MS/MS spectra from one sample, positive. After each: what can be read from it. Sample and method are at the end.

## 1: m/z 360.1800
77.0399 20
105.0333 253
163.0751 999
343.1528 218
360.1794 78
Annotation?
Tentatively Di(propylene glycol) dibenzoate, CC(COCC(C)OC(=O)c1ccccc1)OC(=O)c1ccccc1 or a related isomer (C20H22O5, [M+NH4]+). Confidence 0.58. Elutes at 0.9 min.
Ranked candidates for C20H22O5 [M+NH4]+: Di(propylene glycol) dibenzoate, CC(COCC(C)OC(=O)c1ccccc1)OC(=O)c1ccccc1 40%; 3-(3-benzoyloxypropoxy)propyl benzoate, O=C(OCCCOCCCOC(=O)c1ccccc1)c1ccccc1 8%; 2-(2-benzoyloxypropoxy)propyl benzoate, CC(COC(=O)c1ccccc1)OCC(C)OC(=O)c1ccccc1 4%; 2-(1-benzoyloxypropan-2-yloxy)propyl benzoate, CC(COC(=O)c1ccccc1)OC(C)COC(=O)c1ccccc1 3%; none of these 45%
Annotated peaks: m/z 360.1794 C20H26NO5+ precursor; m/z 343.1528 C20H23O5+ (NH3 lost); m/z 163.0751 C10H11O2+; m/z 105.0333 C7H5O+

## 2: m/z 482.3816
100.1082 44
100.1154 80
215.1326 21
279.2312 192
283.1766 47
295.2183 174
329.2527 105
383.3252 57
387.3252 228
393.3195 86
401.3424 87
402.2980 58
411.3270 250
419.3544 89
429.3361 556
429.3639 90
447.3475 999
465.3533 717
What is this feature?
Likely formula C28H48O5 ([M+NH4]+, ion C28H52NO5+). Confidence 0.83. Elutes at 0.9 min.
Annotated peaks: m/z 447.3475 C28H47O4+ (H2O + NH3 lost); m/z 429.3361 C28H45O3+ (2 H2O + NH3 lost); m/z 419.3544 C27H47O3+ (CH5NO2 lost); m/z 411.3270 C28H43O2+ (H9NO3 lost); m/z 402.2980 C25H40NO3+ (C3H12O2 lost); m/z 401.3424 C27H45O2+ (CH7NO3 lost); m/z 387.3252 C26H43O2+ (C2H9NO3 lost); m/z 279.2312 C18H31O2+

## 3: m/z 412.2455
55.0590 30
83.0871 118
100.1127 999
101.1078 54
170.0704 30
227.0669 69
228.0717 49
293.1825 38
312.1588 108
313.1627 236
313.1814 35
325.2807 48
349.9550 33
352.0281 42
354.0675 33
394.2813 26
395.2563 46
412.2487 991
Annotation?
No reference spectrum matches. No formula scored well. By mass alone: 101.1078 C5H13N2+, 100.1127 C6H14N+. Elutes at 0.8 min.

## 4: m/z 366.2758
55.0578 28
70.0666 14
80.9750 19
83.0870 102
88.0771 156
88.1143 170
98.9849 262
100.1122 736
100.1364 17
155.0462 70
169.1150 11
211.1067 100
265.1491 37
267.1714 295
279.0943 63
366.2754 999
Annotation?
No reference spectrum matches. Formula candidates: C18H41NO4P+ (48% of fragment height). By mass alone: 100.1122 C6H14N+. Elutes at 1.0 min.

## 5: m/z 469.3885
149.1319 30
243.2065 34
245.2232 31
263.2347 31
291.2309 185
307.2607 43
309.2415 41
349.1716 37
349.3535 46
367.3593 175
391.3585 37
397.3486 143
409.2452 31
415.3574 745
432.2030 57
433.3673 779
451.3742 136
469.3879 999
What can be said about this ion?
Likely formula C28H52O5 ([M+H]+, ion C28H53O5+). Confidence 0.85. Elutes at 1.5 min.
Annotated peaks: m/z 469.3879 C28H53O5+ precursor; m/z 433.3673 C28H49O3+ (2 H2O lost); m/z 415.3574 C28H47O2+ (3 H2O lost); m/z 397.3486 C28H45O+ (H8O4 lost); m/z 391.3585 C26H47O2+ (C2H6O3 lost); m/z 367.3593 C24H47O2+; m/z 309.2415 C19H33O3+

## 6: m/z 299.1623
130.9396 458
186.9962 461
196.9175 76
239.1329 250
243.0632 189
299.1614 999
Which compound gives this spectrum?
Ion formula probably C17H24NaO3+. Another ion of the same compound would help confirm this. Much of the strong signal is not assigned to this ion. Elutes at 0.9 min.

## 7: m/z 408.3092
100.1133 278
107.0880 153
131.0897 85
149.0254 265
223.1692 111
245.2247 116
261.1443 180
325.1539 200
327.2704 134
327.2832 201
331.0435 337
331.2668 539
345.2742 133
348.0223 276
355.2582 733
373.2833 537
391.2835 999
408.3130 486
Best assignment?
Ion formula probably C24H42NO4+. Elutes at 0.9 min.

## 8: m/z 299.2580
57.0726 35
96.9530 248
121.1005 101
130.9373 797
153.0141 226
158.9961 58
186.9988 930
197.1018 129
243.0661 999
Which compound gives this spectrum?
Ion formula probably C18H35O3+. This scan alone may not settle the call. Much of the strong signal is not assigned to this ion. Elutes at 1.1 min.

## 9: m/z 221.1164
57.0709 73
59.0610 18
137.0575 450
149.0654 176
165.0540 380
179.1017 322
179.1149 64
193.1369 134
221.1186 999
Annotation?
Ion formula probably C13H17O3+. Elutes at 0.9 min.

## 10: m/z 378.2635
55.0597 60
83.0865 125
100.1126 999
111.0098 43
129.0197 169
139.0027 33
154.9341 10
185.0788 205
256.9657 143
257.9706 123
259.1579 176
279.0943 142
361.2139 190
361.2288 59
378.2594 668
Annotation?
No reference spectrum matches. No formula scored well. By mass alone: 100.1126 C6H14N+, 83.0865 C6H11+. Elutes at 1.1 min.

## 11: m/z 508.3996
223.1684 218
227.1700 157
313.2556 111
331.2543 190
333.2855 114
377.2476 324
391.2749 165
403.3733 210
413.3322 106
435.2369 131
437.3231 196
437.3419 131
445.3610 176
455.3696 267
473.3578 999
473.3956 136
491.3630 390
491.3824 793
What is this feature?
Ion formula C30H54NO5+; adduct and structure open. This scan alone may not settle the call. Elutes at 1.1 min.

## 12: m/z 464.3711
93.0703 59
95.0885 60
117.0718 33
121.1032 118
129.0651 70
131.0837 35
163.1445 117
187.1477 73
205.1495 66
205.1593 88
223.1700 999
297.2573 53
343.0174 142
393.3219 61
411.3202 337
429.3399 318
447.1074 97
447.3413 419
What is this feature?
Ion formula probably C28H50NO4+. This scan alone may not settle the call. Elutes at 1.6 min.

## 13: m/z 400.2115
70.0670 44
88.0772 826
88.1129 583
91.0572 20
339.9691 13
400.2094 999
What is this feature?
Ion formula probably C23H30NO5+. This scan alone may not settle the call. Elutes at 1.0 min.

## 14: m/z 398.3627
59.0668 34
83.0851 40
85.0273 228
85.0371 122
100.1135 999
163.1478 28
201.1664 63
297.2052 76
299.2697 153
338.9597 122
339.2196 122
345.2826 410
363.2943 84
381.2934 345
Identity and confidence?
Ion formula probably C24H48NO3+. This scan alone may not settle the call. Elutes at 1.0 min.

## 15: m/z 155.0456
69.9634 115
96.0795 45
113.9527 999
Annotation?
Reads as inorganic or metal-containing ion. This scan alone may not settle the call. Confidence 0.55. Elutes at 1.0 min.

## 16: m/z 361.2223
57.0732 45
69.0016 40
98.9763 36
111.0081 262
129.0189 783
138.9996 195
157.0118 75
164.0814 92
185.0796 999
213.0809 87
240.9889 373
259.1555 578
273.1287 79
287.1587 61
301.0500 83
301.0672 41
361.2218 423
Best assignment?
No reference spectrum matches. No formula scored well. By mass alone: 129.0189 C5H5O4+, 111.0081 C5H3O3+. Elutes at 1.5 min.

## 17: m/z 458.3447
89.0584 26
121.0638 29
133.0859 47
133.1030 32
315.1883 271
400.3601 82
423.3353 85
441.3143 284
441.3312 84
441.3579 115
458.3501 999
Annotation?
Ion formula C25H48NO6+; adduct and structure open. This scan alone may not settle the call. Elutes at 1.5 min.

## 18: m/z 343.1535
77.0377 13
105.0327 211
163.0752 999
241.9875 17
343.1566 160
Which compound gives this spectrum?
Tentatively Di(propylene glycol) dibenzoate, CC(COCC(C)OC(=O)c1ccccc1)OC(=O)c1ccccc1 (C20H22O5, [M+H]+). Class: Benzene and substituted derivatives. Confidence 0.69. Elutes at 0.9 min.
Ranked candidates for C20H22O5 [M+H]+: Di(propylene glycol) dibenzoate, CC(COCC(C)OC(=O)c1ccccc1)OC(=O)c1ccccc1 69%; 2-(2-benzoyloxypropoxy)propyl benzoate, CC(COC(=O)c1ccccc1)OCC(C)OC(=O)c1ccccc1 9%; 3-(3-benzoyloxypropoxy)propyl benzoate, O=C(OCCCOCCCOC(=O)c1ccccc1)c1ccccc1 8%; 2-(1-benzoyloxypropan-2-yloxy)propyl benzoate, CC(COC(=O)c1ccccc1)OC(C)COC(=O)c1ccccc1 8%; none of these 6%
Annotated peaks: m/z 343.1566 C20H23O5+ precursor; m/z 163.0752 C10H11O2+; m/z 105.0327 C7H5O+

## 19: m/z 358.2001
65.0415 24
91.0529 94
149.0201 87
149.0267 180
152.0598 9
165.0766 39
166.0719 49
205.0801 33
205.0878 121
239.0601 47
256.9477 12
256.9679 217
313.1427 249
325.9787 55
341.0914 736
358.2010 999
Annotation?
Ion formula probably C21H28NO4+. The call may need more than this one scan. Elutes at 1.0 min.

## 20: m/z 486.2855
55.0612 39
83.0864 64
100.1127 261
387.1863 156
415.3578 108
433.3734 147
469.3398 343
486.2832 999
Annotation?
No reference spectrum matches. No formula scored well. By mass alone: 100.1127 C6H14N+, 83.0864 C6H11+. Elutes at 1.0 min.

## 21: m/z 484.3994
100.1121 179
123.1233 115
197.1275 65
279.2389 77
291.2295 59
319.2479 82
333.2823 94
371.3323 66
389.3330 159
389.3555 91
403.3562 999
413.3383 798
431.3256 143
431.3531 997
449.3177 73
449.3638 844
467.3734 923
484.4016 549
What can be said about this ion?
Ion formula probably C28H54NO5+. Confidence 0.69. Elutes at 0.9 min.
Annotated peaks: m/z 484.4016 C28H54NO5+ precursor; m/z 467.3734 C28H51O5+ (NH3 lost); m/z 449.3638 C28H49O4+ (H2O + NH3 lost); m/z 431.3531 C28H47O3+ (2 H2O + NH3 lost); m/z 403.3562 C27H47O2+ (CH7NO3 lost); m/z 371.3323 C26H43O+; m/z 319.2479 C17H35O5+

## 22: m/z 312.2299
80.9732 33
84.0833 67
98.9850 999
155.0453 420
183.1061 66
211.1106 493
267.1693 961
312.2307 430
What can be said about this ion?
Ion formula probably C14H35NO4P+. This scan alone may not settle the call. Confidence 0.70. Elutes at 1.1 min.
Annotated peaks: m/z 312.2307 C14H35NO4P+ precursor; m/z 211.1106 C8H20O4P+; m/z 98.9850 H4O4P+

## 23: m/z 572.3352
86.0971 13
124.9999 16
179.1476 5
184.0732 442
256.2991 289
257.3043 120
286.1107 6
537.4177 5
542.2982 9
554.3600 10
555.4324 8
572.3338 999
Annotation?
Ion formula probably C29H51NO8P+. Elutes at 1.3 min.
Annotated peaks: m/z 572.3338 C29H51NO8P+ precursor; m/z 256.2991 C17H38N+; m/z 184.0732 C5H15NO4P+

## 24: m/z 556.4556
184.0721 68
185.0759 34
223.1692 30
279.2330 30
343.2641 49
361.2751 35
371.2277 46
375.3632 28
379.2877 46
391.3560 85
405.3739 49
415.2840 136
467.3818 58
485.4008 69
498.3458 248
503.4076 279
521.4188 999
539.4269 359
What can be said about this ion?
Ion formula probably C32H62NO6+. Confidence 0.59. Elutes at 1.5 min.
Ranked candidates for C32H58O6 [M+NH4]+: 13,20-dioxodotriacontanedioic acid, O=C(O)CCCCCCCCCCCC(=O)CCCCCCC(=O)CCCCCCCCCCCC(=O)O 34%; none of these 66%
Annotated peaks: m/z 521.4188 C32H57O5+ (H2O + NH3 lost); m/z 503.4076 C32H55O4+ (2 H2O + NH3 lost); m/z 485.4008 C32H53O3+ (H9NO3 lost); m/z 405.3739 C27H49O2+; m/z 391.3560 C26H47O2+

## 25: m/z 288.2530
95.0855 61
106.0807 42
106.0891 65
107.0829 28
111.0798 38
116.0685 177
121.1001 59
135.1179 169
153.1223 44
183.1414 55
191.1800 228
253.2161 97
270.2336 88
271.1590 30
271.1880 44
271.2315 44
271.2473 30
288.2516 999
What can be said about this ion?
Ion formula C16H34NO3+; adduct and structure open. Elutes at 0.9 min.

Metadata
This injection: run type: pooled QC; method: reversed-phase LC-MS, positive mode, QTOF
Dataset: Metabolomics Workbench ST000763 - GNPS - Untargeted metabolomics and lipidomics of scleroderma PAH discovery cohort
